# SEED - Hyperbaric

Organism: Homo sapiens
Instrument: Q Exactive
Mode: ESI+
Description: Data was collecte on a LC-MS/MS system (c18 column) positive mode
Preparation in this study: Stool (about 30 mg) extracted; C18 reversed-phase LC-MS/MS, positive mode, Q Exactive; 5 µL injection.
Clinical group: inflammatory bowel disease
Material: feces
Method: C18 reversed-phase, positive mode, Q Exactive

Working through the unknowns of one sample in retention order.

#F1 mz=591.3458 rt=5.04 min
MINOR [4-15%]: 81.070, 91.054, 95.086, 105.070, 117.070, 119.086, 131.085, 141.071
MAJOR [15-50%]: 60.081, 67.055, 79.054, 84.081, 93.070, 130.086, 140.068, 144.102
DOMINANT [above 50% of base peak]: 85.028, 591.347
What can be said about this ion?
Small ions: 144.102 C7H14NO2+, 131.085 C10H11+, 130.086 C6H12NO2+, 119.086 C9H11+, 117.070 C9H9+, 105.070 C8H9+, 95.086 C7H11+, 93.070 C7H9+, 91.054 C7H7+, 85.028 C4H5O2+, 84.081 C5H10N+, 81.070 C6H9+, 79.054 C6H7+, 67.055 C5H7+, 60.081 C3H10N+.

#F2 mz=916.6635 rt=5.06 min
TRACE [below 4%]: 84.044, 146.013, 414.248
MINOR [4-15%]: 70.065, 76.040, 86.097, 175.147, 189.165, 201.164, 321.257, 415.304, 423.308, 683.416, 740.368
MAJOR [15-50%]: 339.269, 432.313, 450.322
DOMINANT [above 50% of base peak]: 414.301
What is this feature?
Tentative composition C52H90N3O10+. This ion alone may not settle the call.
Peak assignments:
70.065 = C4H8N+
76.040 = C2H6NO2+
86.097 = C5H12N+
189.165 = C14H21+
201.164 = C15H21+
321.257 = C24H33+
339.269 = C24H35O+
414.301 = C26H40NO3+
423.308 = C20H43N2O7+
432.313 = C29H40N2O+•
450.322 = C26H44NO5+

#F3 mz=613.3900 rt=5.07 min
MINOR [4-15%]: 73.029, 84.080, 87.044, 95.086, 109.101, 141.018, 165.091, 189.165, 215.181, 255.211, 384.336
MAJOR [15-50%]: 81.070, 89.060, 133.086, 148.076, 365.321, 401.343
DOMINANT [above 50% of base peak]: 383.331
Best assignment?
Small ions: 133.086 C6H13O3+, 109.101 C8H13+, 95.086 C7H11+, 89.060 C4H9O2+, 87.044 C4H7O2+, 84.080 C5H10N+, 81.070 C6H9+, 73.029 C3H5O2+.

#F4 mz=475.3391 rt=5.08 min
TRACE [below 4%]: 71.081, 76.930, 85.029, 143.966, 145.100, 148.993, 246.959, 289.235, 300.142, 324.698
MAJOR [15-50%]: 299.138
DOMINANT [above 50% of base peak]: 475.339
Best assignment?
The ion is C27H48NaO5+. This ion alone may not settle the call.

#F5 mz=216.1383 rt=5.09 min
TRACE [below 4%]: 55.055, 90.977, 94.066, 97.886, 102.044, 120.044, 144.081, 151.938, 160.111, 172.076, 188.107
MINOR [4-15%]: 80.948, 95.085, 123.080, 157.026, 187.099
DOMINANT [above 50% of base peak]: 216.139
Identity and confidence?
Tentative composition C14H18NO+. The call may need more than this one scan.

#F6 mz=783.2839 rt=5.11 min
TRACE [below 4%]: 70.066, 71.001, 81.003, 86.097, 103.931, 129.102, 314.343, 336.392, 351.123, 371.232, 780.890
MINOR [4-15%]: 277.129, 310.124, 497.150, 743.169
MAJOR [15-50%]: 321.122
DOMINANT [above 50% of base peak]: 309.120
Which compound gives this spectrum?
Tentative composition C39H44N4NaO12+.
Chance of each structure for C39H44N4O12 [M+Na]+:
Bilirubin glucuronide, C=CC1=C(C)C(=Cc2[nH]c(Cc3[nH]c(C=C4NC(=O)C(C)=C4C=C)c(C)c3CCC(=O)O)c(CCC(=O)OC3OC(C(=O)O)C(O)C(O)C3O)c2C)NC1=O, p=24%
mono(glucosyluronic acid)bilirubin, C=CC1=C(C)C(=Cc2[nH]c(Cc3[nH]c(C=C4NC(=O)C(C)=C4C=C)c(C)c3CCC(=O)OC3OC(C(=O)O)C(O)C(O)C3O)c(CCC(=O)O)c2C)NC1=O, p=20%
not listed, p=56%
Peak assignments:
277.129 = C13H17N4O3+
321.122 = C17H18N2NaO3+

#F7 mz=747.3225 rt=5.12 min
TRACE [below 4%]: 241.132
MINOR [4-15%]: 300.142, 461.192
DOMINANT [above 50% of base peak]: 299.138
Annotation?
Tentatively C=CC1=C(C)C(=Cc2[nH]c(Cc3[nH]c(C=C4NC(=O)C(C)=C4C=C)c(C)c3CCC(=O)OCC3OC(O)C(O)C(O)C3O)c(CCC(=O)O)c2C)NC1=O or a related isomer (C39H46N4O11, [M+H]+).
Chance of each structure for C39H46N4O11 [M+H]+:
C=CC1=C(C)C(=Cc2[nH]c(Cc3[nH]c(C=C4NC(=O)C(C)=C4C=C)c(C)c3CCC(=O)OCC3OC(O)C(O)C(O)C3O)c(CCC(=O)O)c2C)NC1=O, p=8%
C=CC1=C(C)C(=Cc2[nH]c(Cc3[nH]c(C=C4NC(=O)C(C)=C4C=C)c(C)c3CCC(=O)O)c(CCC(=O)OC3OC(CO)C(O)C(O)C3O)c2C)NC1=O, p=8%
C=CC1=C(C)C(=Cc2[nH]c(Cc3[nH]c(C=C4NC(=O)C(C)=C4C=C)c(C)c3CCC(=O)O)c(CCC(=O)OC3C(O)OC(CO)C(O)C3O)c2C)NC1=O (in silico), p=3%
not listed, p=81%
Peak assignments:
299.138 = C17H19N2O3+
461.192 = C23H29N2O8+

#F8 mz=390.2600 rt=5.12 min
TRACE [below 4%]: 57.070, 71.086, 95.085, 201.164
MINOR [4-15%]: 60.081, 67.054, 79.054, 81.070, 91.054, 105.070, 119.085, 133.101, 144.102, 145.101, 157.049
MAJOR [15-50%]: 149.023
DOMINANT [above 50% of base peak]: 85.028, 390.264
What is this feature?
Small ions: 145.101 C11H13+, 144.102 C7H14NO2+, 133.101 C10H13+, 119.085 C9H11+, 105.070 C8H9+, 91.054 C7H7+, 85.028 C4H5O2+, 81.070 C6H9+, 79.054 C6H7+, 67.054 C5H7+, 60.081 C3H10N+.

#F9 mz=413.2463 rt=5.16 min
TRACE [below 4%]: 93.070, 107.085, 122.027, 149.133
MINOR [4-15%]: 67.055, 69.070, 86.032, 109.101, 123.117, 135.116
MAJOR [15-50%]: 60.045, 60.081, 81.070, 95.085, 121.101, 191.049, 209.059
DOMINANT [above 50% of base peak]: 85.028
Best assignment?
Ion C21H37N2O4S+, likely [M+H]+ of C21H36N2O4S; structure open.
Chance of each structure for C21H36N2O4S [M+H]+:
CC(C)=CCCC(C)=CCCC(C)=CCSCC(NC(=O)C(N)CO)C(=O)O (in silico), p=21%
not listed, p=79%
Peak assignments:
60.045 = C2H6NO+
60.081 = C3H10N+
67.055 = C5H7+
69.070 = C5H9+
81.070 = C6H9+
85.028 = C4H5O2+
95.085 = C7H11+
109.101 = C8H13+
121.101 = C9H13+
123.117 = C9H15+
135.116 = C10H15+

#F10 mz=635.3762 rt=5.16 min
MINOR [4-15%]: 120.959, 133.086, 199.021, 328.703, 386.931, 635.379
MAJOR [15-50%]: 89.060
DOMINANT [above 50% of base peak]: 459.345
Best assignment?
Ion C33H56NaO10+, likely [M+Na]+ of C33H56O10; structure open.
Peak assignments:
89.060 = C4H9O2+
133.086 = C6H13O3+
199.021 = C6H8NaO6+
459.345 = C27H48NaO4+
635.379 = precursor

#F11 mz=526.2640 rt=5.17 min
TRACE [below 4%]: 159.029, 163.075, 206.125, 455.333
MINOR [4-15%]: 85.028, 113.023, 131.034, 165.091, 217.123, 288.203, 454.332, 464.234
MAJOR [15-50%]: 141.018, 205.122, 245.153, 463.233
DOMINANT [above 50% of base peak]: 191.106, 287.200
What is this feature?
Ion C26H40NO10+, likely [M+NH4]+ of C26H36O10; structure open. Likely class: Prenol lipids.
Peak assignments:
85.028 = C4H5O2+
113.023 = C5H5O3+
131.034 = C5H7O4+
141.018 = C6H5O4+
165.091 = C10H13O2+
191.106 = C12H15O2+
205.122 = C13H17O2+
217.123 = C14H17O2+
245.153 = C16H21O2+
287.200 = C19H27O2+
463.233 = C25H35O8+

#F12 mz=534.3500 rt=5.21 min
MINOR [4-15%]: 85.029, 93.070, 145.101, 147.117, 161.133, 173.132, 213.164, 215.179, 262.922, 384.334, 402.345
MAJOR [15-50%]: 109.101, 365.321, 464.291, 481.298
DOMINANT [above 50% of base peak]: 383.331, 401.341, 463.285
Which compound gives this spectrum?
Small ions: 173.132 C13H17+, 161.133 C12H17+, 147.117 C11H15+, 145.101 C11H13+, 109.101 C8H13+, 93.070 C7H9+, 85.029 C4H5O2+.

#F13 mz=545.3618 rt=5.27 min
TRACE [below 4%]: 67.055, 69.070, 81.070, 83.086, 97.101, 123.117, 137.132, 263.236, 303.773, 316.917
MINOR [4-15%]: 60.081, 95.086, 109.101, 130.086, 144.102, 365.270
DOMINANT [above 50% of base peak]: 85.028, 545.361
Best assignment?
Candidate ion formulas, none certain: C28H53N2O6S+ (score 0.54, explains 84%). If C28H53N2O6S+: fragments: 365.270 C22H37O4+, 144.102 C7H14NO2+, 130.086 C6H12NO2+, 109.101 C8H13+, 95.086 C7H11+, 85.028 C4H5O2+, 60.081 C3H10N+.

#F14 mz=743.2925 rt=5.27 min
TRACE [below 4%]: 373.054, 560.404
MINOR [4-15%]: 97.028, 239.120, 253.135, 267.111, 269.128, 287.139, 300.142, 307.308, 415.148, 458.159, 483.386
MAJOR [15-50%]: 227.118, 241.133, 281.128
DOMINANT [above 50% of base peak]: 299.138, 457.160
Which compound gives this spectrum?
Tentative composition C39H43N4O11+. Likely class: Tetrapyrroles and derivatives.
Peak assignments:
97.028 = C5H5O2+
227.118 = C14H15N2O+
241.133 = C15H17N2O+
269.128 = C16H17N2O2+
281.128 = C17H17N2O2+
287.139 = C16H19N2O3+
299.138 = C17H19N2O3+
457.160 = C23H25N2O8+
458.159 = C27H24NO6+

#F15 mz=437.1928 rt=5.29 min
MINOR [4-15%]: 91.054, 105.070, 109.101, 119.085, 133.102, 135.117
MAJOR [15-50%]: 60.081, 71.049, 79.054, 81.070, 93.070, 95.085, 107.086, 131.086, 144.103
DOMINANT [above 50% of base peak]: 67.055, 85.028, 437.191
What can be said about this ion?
Small ions: 135.117 C10H15+, 133.102 C10H13+, 131.086 C10H11+, 119.085 C9H11+, 109.101 C8H13+, 107.086 C8H11+, 105.070 C8H9+, 95.085 C7H11+, 93.070 C7H9+, 91.054 C7H7+, 85.028 C4H5O2+, 81.070 C6H9+, 79.054 C6H7+, 71.049 C4H7O+, 67.055 C5H7+, 60.081 C3H10N+.

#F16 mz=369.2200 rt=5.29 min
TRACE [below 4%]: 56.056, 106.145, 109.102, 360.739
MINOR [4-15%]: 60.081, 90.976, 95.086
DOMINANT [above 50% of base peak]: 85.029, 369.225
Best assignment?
Candidate ion formulas, none certain: C19H33N2O3S+ (score 0.12, explains 54%). Small ions: 95.086 C7H11+, 85.029 C4H5O2+.

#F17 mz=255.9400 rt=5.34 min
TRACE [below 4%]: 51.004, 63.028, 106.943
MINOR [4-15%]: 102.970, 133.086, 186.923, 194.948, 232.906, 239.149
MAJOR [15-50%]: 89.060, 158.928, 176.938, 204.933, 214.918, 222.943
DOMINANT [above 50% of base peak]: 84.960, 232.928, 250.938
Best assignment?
Reads as inorganic or metal-containing ion.

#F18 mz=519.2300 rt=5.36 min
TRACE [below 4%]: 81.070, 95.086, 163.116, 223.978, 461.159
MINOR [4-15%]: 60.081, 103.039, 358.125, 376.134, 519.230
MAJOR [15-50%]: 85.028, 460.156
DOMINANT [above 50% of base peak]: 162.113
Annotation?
Mass differences fit C3H9N to 460.156. Small ions: 162.113 C7H16NO3+, 103.039 C4H7O3+, 85.028 C4H5O2+, 60.081 C3H10N+.

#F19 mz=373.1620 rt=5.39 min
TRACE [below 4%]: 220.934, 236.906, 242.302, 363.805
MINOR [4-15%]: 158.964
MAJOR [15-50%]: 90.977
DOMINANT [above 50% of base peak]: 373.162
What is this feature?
The ion is C19H26NaO6+. This ion alone may not settle the call.

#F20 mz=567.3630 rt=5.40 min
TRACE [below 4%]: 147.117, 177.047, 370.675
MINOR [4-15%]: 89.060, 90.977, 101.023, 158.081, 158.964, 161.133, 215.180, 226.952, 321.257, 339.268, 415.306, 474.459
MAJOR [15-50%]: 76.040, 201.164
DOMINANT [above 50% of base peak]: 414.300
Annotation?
Tentative composition C30H51N2O8+.
Peak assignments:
76.040 = C2H6NO2+
101.023 = C4H5O3+
158.081 = C7H12NO3+
161.133 = C12H17+
201.164 = C15H21+
215.180 = C16H23+
339.268 = C24H35O+
414.300 = C26H40NO3+

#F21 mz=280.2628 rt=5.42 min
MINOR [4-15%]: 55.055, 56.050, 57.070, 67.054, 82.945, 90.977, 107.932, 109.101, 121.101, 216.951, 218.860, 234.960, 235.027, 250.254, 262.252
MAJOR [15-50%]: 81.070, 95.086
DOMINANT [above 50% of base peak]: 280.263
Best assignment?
Tentative composition C18H34NO+.
Peak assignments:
55.055 = C4H7+
56.050 = C3H6N+
57.070 = C4H9+
67.054 = C5H7+
81.070 = C6H9+
95.086 = C7H11+
109.101 = C8H13+
121.101 = C9H13+
262.252 = C18H32N+
280.263 = precursor

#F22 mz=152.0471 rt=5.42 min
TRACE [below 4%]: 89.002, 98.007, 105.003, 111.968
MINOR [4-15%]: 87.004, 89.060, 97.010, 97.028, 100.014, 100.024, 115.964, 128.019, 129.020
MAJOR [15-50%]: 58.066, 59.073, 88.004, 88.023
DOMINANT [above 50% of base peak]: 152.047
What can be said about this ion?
Small ions: 97.028 C5H5O2+, 89.060 C4H9O2+, 58.066 C3H8N+.

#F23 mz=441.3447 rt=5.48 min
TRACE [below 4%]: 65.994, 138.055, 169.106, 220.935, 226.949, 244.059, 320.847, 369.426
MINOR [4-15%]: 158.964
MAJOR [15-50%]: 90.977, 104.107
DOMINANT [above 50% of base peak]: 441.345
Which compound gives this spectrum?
The ion is C26H46N2NaO2+. This ion alone may not settle the call.

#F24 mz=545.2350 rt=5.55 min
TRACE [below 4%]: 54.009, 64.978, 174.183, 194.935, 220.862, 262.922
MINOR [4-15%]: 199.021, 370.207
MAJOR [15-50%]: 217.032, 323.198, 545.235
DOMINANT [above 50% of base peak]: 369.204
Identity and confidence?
Ion C27H38NaO10+, likely [M+Na]+ of C27H38O10; structure open.
Peak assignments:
199.021 = C6H8NaO6+
217.032 = C6H10NaO7+
323.198 = C20H28NaO2+
369.204 = C21H30NaO4+
545.235 = precursor

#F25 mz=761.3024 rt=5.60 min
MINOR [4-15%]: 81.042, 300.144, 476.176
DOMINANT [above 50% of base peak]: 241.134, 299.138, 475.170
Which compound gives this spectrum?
Tentatively C=CC1=C(C)C(=Cc2[nH]c(Cc3[nH]c(C=C4NC(=O)C(C)=C4C=C)c(C)c3CCC(=O)O)c(CCC(=O)OC3C(O)OC(C(=O)O)C(O)C3O)c2C)NC1=O or a related isomer (C39H44N4O12, [M+H]+).
Chance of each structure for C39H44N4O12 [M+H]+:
Bilirubin glucuronide, C=CC1=C(C)C(=Cc2[nH]c(Cc3[nH]c(C=C4NC(=O)C(C)=C4C=C)c(C)c3CCC(=O)O)c(CCC(=O)OC3OC(C(=O)O)C(O)C(O)C3O)c2C)NC1=O, p=22%
mono(glucosyluronic acid)bilirubin, C=CC1=C(C)C(=Cc2[nH]c(Cc3[nH]c(C=C4NC(=O)C(C)=C4C=C)c(C)c3CCC(=O)OC3OC(C(=O)O)C(O)C(O)C3O)c(CCC(=O)O)c2C)NC1=O, p=13%
C=CC1=C(C)C(=Cc2[nH]c(Cc3[nH]c(C=C4NC(=O)C(C)=C4C=C)c(C)c3CCC(=O)O)c(CCC(=O)OC3C(O)OC(C(=O)O)C(O)C3O)c2C)NC1=O, p=12%
C=CC1=C(C)C(=Cc2[nH]c(Cc3[nH]c(C=C4NC(=O)C(C)=C4C=C)c(C)c3CCC(=O)OC3C(O)C(O)OC(C(=O)O)C3O)c(CCC(=O)O)c2C)NC1=O, p=4%
C=CC1=C(C)C(=Cc2[nH]c(Cc3[nH]c(C=C4NC(=O)C(C)=C4C=C)c(C)c3CCC(=O)O)c(CCC(=O)OC3C(O)C(O)OC(C(=O)O)C3O)c2C)NC1=O, p=3%
not listed, p=46%
Peak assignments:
241.134 = C15H17N2O+
299.138 = C17H19N2O3+
475.170 = C23H27N2O9+
